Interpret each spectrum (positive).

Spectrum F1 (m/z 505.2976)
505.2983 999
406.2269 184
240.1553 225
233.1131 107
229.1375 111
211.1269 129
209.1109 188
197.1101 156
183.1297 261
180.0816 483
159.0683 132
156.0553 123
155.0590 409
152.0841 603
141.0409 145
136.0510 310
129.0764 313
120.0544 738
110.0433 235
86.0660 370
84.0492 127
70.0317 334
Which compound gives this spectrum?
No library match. Formula: undetermined. Small ions: 156.0553 C9H6N3+. Eluted at 185 s.

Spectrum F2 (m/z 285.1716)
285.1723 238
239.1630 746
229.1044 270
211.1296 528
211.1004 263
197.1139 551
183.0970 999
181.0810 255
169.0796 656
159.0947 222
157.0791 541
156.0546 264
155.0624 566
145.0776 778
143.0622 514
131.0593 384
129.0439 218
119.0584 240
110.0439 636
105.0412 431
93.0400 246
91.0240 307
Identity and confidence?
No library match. Formula: undetermined. Small ions: 129.0439 C8H5N2+. Eluted at 191 s.

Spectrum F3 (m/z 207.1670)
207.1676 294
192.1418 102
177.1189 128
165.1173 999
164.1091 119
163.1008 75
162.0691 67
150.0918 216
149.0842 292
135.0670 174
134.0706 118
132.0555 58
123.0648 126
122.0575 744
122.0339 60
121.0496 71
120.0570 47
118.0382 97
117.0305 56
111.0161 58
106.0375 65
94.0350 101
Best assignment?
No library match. Formula: undetermined. Eluted at 201 s.

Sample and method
Sample origin: Paenibacillus
Instrument: impact HD
Preparation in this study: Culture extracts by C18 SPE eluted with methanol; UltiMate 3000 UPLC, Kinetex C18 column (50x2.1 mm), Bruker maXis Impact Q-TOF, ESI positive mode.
This injection: time: 48 h; material: bacterial culture extract; medium: Nutrient Broth; treatment: coffee extract
Data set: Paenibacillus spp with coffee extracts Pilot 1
Tags: Paenibacillus, Coffee
MassIVE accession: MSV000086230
